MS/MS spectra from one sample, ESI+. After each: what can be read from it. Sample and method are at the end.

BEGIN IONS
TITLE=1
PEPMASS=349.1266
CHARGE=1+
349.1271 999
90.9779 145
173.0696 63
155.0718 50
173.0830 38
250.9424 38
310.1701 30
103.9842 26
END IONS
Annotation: Best ion formula, uncertain: C16H22NaO7+. Another ion of the same compound would help confirm this. Eluted at 5.3 min.
Fragment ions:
349.1271 precursor
173.0830 C8H13O4+ (loss of C8H9NaO3)
155.0718 C8H11O3+ (loss of C8H11NaO4)
90.9779 C3NaO2+

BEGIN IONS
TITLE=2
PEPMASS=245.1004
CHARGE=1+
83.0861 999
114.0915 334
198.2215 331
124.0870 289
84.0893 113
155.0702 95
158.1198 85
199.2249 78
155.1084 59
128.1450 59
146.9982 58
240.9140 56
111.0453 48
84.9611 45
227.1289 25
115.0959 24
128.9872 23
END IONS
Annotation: Fragments with one fitting formula: 83.0861 C6H11+. Formula: undetermined. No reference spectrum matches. Eluted at 5.2 min.

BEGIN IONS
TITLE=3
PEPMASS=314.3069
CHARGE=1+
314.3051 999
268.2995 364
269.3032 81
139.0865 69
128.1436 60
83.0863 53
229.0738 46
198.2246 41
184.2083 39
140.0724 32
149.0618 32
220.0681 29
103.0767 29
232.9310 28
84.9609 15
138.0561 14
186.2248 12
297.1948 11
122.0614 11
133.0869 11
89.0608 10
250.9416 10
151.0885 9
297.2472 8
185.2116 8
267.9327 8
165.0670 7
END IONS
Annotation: C19H40NO2+; most likely C19H39NO2 as [M+H]+. No structure assigned. A better scan would help confirm this. Eluted at 5.2 min.
Fragment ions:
314.3051 precursor
268.2995 C18H38N+ (loss of CH2O2)
184.2083 C12H26N+ (loss of C7H14O2)
128.1436 C8H18N+ (loss of C11H22O2)
103.0767 C5H11O2+
83.0863 C6H11+
Candidates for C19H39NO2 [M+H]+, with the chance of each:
CCCCCCCCCCCC(NCCCCCC)C(=O)O (in silico) 0.11
none of these 0.89

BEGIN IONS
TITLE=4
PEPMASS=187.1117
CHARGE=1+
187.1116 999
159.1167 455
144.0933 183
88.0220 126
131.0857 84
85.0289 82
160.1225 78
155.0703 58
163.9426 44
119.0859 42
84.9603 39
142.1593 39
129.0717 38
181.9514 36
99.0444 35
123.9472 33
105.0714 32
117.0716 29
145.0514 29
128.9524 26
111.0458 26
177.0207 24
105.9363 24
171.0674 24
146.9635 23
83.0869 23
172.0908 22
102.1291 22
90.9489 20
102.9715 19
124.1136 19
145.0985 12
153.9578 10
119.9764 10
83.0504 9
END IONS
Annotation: Best ion formula, uncertain: C13H15O+. A better scan would help confirm this. Eluted at 5.3 min.
Fragment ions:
187.1116 precursor
159.1167 C12H15+ (loss of CO)
131.0857 C10H11+ (loss of C3H4O)
129.0717 C10H9+ (loss of C3H6O)
119.0859 C9H11+ (loss of C4H4O)
117.0716 C9H9+ (loss of C4H6O)
105.0714 C8H9+ (loss of C5H6O)
83.0869 C6H11+ (loss of C7H4O)

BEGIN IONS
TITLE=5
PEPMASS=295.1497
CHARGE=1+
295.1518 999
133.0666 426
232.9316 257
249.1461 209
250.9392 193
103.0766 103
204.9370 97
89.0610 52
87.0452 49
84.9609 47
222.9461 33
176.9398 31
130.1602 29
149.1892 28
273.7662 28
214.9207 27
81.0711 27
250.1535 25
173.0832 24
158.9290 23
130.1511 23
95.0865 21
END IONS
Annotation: Best ion formula, uncertain: C14H24NaO5+. Another ion of the same compound would help confirm this. Eluted at 5.2 min.
Fragment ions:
295.1518 precursor
249.1461 C13H22NaO3+ (loss of CH2O2)
173.0832 C8H13O4+ (loss of C6H11NaO)
133.0666 C9H9O+ (loss of C5H15NaO4)
103.0766 C5H11O2+ (loss of C9H13NaO3)
95.0865 C7H11+
89.0610 C4H9O2+
87.0452 C4H7O2+
81.0711 C6H9+

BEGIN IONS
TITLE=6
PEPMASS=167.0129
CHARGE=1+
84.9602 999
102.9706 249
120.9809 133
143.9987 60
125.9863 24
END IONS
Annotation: Reads as inorganic or metal-containing ion. Eluted at 5.3 min.

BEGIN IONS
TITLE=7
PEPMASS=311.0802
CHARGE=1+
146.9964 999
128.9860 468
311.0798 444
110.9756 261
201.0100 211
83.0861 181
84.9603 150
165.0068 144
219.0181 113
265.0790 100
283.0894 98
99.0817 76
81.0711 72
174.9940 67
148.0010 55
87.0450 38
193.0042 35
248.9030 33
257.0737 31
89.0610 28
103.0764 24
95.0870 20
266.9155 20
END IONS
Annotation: Fragments with one fitting formula: 83.0861 C6H11+, 81.0711 C6H9+. Candidate ion formulas, none certain: C12H15N4O4S+ (score 0.13, explains 92%); C11H21O6P2+ (score 0.13, explains 87%). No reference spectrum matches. Eluted at 5.2 min.

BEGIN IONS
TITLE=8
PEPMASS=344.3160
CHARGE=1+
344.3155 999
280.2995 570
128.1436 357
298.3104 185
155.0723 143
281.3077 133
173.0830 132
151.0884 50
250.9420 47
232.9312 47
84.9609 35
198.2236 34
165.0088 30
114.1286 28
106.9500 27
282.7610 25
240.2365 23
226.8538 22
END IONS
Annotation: [M+H]+ of C20H41NO3; a weak lead is CCCCCCCCCCCCCCCCNC(C(=O)O)C(C)O or something close to it. Class: Carboxylic acids and derivatives. Eluted at 5.2 min.
Fragment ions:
344.3155 precursor
298.3104 C19H40NO+ (loss of CH2O2)
280.2995 C19H38N+ (loss of CH2O2 + H2O)
198.2236 C13H28N+ (loss of C7H14O3)
128.1436 C8H18N+
114.1286 C7H16N+
Candidates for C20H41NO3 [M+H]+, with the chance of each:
CCCCCCCCCCCCCCCCNC(C(=O)O)C(C)O 0.60
CCCCCCCCCCCCCCCCCNC(CO)C(=O)O 0.18
none of these 0.22

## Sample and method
Source: Homo sapiens
MS platform: Q Exactive
Preparation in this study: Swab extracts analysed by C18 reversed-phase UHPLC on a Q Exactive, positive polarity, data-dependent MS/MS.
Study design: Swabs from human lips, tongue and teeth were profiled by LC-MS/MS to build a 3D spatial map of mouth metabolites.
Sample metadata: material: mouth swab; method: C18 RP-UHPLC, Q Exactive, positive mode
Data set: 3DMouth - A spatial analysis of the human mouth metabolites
